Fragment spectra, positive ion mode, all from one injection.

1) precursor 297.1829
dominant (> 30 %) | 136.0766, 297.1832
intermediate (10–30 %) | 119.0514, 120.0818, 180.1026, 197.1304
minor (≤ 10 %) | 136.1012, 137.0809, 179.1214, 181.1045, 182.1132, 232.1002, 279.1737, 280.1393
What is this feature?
Losses from the precursor: H2O to 279.1737. Ion formula probably C15H25N2O4+. (p = 0.55). Retention time: 3.2 min.

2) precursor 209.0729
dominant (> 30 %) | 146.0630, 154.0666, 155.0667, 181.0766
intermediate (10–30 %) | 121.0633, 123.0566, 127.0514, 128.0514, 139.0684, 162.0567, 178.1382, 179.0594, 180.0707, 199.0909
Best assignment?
Losses from the precursor: CO to 181.0766. Ion formula probably C13H9N2O+. This scan alone may not settle the call. Much of the strong signal is not assigned to this ion. Retention time: 3.2 min.

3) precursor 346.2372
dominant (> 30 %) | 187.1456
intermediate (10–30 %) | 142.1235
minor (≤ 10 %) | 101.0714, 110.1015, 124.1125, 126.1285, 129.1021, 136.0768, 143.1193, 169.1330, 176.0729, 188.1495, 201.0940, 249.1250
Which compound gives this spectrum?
Ion C16H32N3O5+, likely [M+H]+ of C16H31N3O5; structure open. Likely class: Polypeptides. This scan alone may not settle the call. (p = 0.93). Retention time: 3.2 min.
Chance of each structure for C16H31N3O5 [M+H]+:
0.09 Thr-Ile-Leu, CCC(C)C(NC(=O)C(N)C(C)O)C(=O)NC(CC(C)C)C(=O)O
0.07 Thr-Ile-Ile, CCC(C)C(NC(=O)C(NC(=O)C(N)C(C)O)C(C)CC)C(=O)O
0.05 Thr-Leu-Ile, CCC(C)C(NC(=O)C(CC(C)C)NC(=O)C(N)C(C)O)C(=O)O
0.04 Thr-Leu-Leu, CC(C)CC(NC(=O)C(CC(C)C)NC(=O)C(N)C(C)O)C(=O)O
0.75 other

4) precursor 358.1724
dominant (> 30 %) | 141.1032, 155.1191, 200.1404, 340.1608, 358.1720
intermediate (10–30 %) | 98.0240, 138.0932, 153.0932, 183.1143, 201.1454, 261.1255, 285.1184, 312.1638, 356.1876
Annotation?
Losses from the precursor: H2O to 340.1608, CH2O2 to 312.1638. Ion formula probably C18H21FN5O2+. This scan alone may not settle the call. (p = 0.65). Retention time: 3.3 min.

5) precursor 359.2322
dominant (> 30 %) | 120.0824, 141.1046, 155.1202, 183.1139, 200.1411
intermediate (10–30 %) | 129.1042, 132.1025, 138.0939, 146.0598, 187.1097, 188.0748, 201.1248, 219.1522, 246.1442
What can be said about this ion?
Tentatively Asn-Ile-Leu, CCC(C)C(NC(=O)C(N)CC(N)=O)C(=O)NC(CC(C)C)C(=O)O or a related isomer (C16H30N4O5, [M+H]+). This scan alone may not settle the call. (p = 0.51). Retention time: 3.4 min.

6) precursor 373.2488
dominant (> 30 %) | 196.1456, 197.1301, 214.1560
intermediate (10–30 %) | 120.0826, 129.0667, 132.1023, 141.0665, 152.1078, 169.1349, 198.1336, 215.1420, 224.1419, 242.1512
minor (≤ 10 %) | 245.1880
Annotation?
Tentatively Gln-Ile-Leu, CCC(C)C(NC(=O)C(N)CCC(N)=O)C(=O)NC(CC(C)C)C(=O)O or a related isomer (C17H32N4O5, [M+H]+). (p = 0.51). Retention time: 3.4 min.

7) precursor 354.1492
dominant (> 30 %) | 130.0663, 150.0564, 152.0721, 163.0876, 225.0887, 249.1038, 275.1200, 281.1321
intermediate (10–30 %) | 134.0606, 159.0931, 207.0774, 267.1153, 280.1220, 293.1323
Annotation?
Ion C19H20N3O4+, likely [M+H]+ of C19H19N3O4; structure open. (p = 0.85). Retention time: 3.4 min.
Chance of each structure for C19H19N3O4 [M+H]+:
0.46 Cc1ncc(CO)c(C2NC(C(=O)O)Cc3c2[nH]c2ccccc32)c1O
0.09 Cc1ncc(CO)c(C=NC(Cc2c[nH]c3ccccc23)C(=O)O)c1O
0.03 O=C(O)C1=CC(=CC=NC(Cc2c[nH]c3ccccc23)C(=O)O)CCN1
0.42 other

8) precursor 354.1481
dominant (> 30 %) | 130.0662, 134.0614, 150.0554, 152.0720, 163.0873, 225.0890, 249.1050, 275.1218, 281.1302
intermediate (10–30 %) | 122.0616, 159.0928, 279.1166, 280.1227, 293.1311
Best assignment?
Losses from the precursor: C2H5NO2 to 279.1166. Peaks explained: 152.0720 C8H10NO2+, 150.0554 C8H8NO2+, 130.0662 C9H8N+. Ion C19H20N3O4+, likely [M+H]+ of C19H19N3O4; structure open. (p = 0.85). Retention time: 3.4 min.
Chance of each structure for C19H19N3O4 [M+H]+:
0.46 Cc1ncc(CO)c(C2NC(C(=O)O)Cc3c2[nH]c2ccccc32)c1O
0.09 Cc1ncc(CO)c(C=NC(Cc2c[nH]c3ccccc23)C(=O)O)c1O
0.03 O=C(O)C1=CC(=CC=NC(Cc2c[nH]c3ccccc23)C(=O)O)CCN1
0.42 other

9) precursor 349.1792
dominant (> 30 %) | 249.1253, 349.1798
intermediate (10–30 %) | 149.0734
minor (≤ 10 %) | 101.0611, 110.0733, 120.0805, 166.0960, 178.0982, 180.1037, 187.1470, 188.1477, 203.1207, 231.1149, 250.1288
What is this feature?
Ion formula probably C18H25N2O5+. This scan alone may not settle the call. (p = 0.66). Retention time: 3.5 min.

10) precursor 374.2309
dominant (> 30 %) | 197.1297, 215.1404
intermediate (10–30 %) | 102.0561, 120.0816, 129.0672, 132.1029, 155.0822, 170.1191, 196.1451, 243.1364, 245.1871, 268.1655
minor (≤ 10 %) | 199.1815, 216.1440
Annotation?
Losses from the precursor: C5H7NO3 to 245.1871. Ion C17H32N3O6+, likely [M+H]+ of C17H31N3O6; structure open. This scan alone may not settle the call. (p = 0.80). Retention time: 3.5 min.

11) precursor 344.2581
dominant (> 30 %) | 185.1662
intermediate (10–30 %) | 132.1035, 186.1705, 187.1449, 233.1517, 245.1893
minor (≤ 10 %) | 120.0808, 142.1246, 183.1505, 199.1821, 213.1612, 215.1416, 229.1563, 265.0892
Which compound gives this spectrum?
Ion C17H34N3O4+, likely [M+H]+ of C17H33N3O4; structure open. This scan alone may not settle the call. (p = 0.71). Retention time: 3.6 min.
Chance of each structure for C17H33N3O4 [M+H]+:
0.20 Val-Ile-Ile, CCC(C)C(NC(=O)C(NC(=O)C(N)C(C)C)C(C)CC)C(=O)O
0.10 Val-Leu-Ile, CCC(C)C(NC(=O)C(CC(C)C)NC(=O)C(N)C(C)C)C(=O)O
0.05 Val-Ile-Leu, CCC(C)C(NC(=O)C(N)C(C)C)C(=O)NC(CC(C)C)C(=O)O
0.65 other

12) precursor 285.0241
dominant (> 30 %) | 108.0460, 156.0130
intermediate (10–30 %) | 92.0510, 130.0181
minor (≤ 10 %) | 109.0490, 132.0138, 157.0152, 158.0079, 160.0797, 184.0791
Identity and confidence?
Likely Sulfachloropyridazine, Nc1ccc(S(=O)(=O)Nc2ccc(Cl)nn2)cc1 (C10H9ClN4O2S, [M+H]+). Likely class: Benzene and substituted derivatives. (p = 0.83). Retention time: 3.6 min.
Chance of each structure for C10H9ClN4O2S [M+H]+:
0.83 Sulfachloropyridazine, Nc1ccc(S(=O)(=O)Nc2ccc(Cl)nn2)cc1
0.06 Sulfaclozine, Nc1ccc(S(=O)(=O)Nc2cncc(Cl)n2)cc1
0.11 other

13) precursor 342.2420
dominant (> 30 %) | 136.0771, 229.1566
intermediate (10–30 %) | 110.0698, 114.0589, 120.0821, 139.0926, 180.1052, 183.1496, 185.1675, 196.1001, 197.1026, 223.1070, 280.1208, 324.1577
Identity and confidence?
Ion formula C17H32N3O4+; adduct and structure open. This scan alone may not settle the call. Retention time: 3.6 min.

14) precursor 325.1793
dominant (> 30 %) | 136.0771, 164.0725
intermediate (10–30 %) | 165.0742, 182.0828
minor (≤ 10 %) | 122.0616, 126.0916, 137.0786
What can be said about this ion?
Ion formula probably C16H25N2O5+. The call may need more than this one scan. (p = 0.62). Retention time: 3.7 min.

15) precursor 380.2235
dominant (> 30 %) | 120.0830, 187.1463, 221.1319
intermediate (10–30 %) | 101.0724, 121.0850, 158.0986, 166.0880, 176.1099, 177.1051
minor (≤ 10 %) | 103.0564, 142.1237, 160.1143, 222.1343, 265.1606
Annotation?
Ion formula probably C19H30N3O5+. This scan alone may not settle the call. (p = 0.68). Retention time: 3.9 min.
Chance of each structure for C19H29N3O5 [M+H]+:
0.13 Thr-Leu-Phe, CC(C)CC(NC(=O)C(N)C(C)O)C(=O)NC(Cc1ccccc1)C(=O)O
0.13 Thr-Ile-Phe, CCC(C)C(NC(=O)C(N)C(C)O)C(=O)NC(Cc1ccccc1)C(=O)O
0.04 Thr-Phe-Leu, CC(C)CC(NC(=O)C(Cc1ccccc1)NC(=O)C(N)C(C)O)C(=O)O
0.03 Thr-Phe-Ile, CCC(C)C(NC(=O)C(Cc1ccccc1)NC(=O)C(N)C(C)O)C(=O)O
0.67 other

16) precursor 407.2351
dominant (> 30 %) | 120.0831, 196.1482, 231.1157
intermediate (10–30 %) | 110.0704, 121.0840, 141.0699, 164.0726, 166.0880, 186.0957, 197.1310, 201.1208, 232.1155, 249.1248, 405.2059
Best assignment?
Ion formula probably C20H31N4O5+. This scan alone may not settle the call. (p = 0.72). Retention time: 3.9 min.

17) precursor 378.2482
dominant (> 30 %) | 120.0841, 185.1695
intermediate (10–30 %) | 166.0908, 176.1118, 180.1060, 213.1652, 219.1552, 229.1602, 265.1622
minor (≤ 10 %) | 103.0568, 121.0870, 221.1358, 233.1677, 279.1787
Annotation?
Fragments: 279.1787 C17H27OS+, 265.1622 C16H25OS+, 180.1060 C7H18NO2S+, 176.1118 C8H18NOS+, 166.0908 C6H16NO2S+, 120.0841 C5H14NS+. Ion formula probably C22H36NO2S+. (p = 0.51). Retention time: 4.0 min.

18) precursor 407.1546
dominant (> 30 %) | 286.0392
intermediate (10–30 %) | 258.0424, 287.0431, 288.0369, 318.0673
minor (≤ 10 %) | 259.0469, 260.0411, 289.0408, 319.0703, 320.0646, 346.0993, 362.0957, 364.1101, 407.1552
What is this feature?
Reads as metal adduct ion. (p = 0.51). Retention time: 5.4 min.

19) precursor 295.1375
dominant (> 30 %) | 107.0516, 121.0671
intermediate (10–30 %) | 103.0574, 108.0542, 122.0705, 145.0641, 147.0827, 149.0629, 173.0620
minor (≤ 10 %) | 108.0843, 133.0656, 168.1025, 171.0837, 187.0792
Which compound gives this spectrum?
Ion formula probably C19H19O3+. This scan alone may not settle the call. Much of the strong signal is not assigned to this ion. Retention time: 6.7 min.

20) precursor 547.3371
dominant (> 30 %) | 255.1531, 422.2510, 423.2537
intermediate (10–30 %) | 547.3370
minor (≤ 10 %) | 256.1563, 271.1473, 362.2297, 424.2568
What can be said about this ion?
Ion formula probably C24H51O13+. This scan alone may not settle the call. Much of the strong signal is not assigned to this ion. Retention time: 6.9 min.

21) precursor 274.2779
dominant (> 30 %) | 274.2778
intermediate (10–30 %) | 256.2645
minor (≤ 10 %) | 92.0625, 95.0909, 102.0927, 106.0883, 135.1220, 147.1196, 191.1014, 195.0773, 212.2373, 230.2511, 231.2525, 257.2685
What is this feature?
Losses from the precursor: H2O to 256.2645. Ion C16H36NO2+, likely [M+H]+ of C16H35NO2; structure open. This scan alone may not settle the call. (p = 0.78). Retention time: 7.0 min.
Chance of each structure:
0.16 Palmitic acid, CCCCCCCCCCCCCCCC(=O)O as [M+NH4]+
0.07 Lauryldiethanolamine, CCCCCCCCCCCCN(CCO)CCO as [M+H]+
0.77 other

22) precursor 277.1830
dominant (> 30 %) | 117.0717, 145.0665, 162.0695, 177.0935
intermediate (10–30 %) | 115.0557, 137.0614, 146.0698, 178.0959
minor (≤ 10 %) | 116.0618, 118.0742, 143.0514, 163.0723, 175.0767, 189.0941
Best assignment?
Assigned ions: 177.0935 C11H13O2+, 145.0665 C10H9O+, 117.0717 C9H9+. Likely 6-Gingerol, CCCCCC(O)CC(=O)CCc1ccc(O)c(OC)c1 (C17H26O4, [M+H-H2O]+). Likely class: Phenols. (p = 0.75). Retention time: 7.1 min.
Chance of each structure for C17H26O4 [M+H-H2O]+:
0.75 6-Gingerol, CCCCCC(O)CC(=O)CCc1ccc(O)c(OC)c1
0.25 other

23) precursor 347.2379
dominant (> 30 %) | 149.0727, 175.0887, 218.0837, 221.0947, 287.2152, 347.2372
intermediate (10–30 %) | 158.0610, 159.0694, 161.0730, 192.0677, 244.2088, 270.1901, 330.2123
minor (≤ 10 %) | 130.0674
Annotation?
Losses from the precursor: NH3 to 330.2123, C2H4O2 to 287.2152. Ion C20H31N2O3+, likely [M+H]+ of C20H30N2O3; structure open. This scan alone may not settle the call. (p = 0.72). Retention time: 7.1 min.

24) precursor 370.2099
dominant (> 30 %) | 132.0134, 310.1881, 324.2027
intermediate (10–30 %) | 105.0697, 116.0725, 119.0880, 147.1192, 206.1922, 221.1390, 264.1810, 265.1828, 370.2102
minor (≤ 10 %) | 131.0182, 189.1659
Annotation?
Losses from the precursor: CH2O2 to 324.2027, C2H4O2 to 310.1881. Ion formula probably C19H32NO4S+. This scan alone may not settle the call. (p = 0.69). Retention time: 7.2 min.

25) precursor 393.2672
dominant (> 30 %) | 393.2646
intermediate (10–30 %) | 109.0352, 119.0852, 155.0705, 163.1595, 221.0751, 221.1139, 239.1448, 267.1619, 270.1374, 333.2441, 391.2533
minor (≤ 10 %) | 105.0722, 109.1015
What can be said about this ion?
Losses from the precursor: C2H4O2 to 333.2441. Ion formula probably C23H37O5+. This scan alone may not settle the call. Retention time: 7.2 min.

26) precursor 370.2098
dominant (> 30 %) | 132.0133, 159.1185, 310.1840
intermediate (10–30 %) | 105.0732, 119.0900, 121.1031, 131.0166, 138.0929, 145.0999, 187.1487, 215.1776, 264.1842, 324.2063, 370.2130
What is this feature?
Losses from the precursor: CH2O2 to 324.2063. Ion formula probably C19H32NO4S+. This scan alone may not settle the call. (p = 0.73). Retention time: 7.2 min.

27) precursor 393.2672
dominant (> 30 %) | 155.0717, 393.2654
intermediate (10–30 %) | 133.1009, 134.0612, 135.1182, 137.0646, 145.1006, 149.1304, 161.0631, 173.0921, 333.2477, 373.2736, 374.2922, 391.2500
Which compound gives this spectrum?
Losses from the precursor: C2H4O2 to 333.2477. Ion formula probably C23H37O5+. This scan alone may not settle the call. Much of the strong signal is not assigned to this ion. Retention time: 7.2 min.

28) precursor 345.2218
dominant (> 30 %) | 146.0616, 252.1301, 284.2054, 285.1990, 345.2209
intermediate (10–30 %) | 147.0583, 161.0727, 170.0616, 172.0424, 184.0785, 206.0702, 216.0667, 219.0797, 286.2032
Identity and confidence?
Losses from the precursor: C2H4O2 to 285.1990. Ion formula probably C20H29N2O3+. This scan alone may not settle the call. (p = 0.68). Retention time: 7.3 min.

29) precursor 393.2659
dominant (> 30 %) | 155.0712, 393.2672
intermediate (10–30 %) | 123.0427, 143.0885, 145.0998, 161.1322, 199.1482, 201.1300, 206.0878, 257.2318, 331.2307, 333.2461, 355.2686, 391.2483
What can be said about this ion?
Losses from the precursor: C2H4O2 to 333.2461. Ion formula probably C23H37O5+. This scan alone may not settle the call. Retention time: 7.3 min.

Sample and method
Organism: Homo sapiens
Mass spectrometer: maXis
Study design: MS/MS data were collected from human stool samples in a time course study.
Method: maXis instrument, MS/MS
Material: stool
Title: Human Stool Study from Human Stool
MassIVE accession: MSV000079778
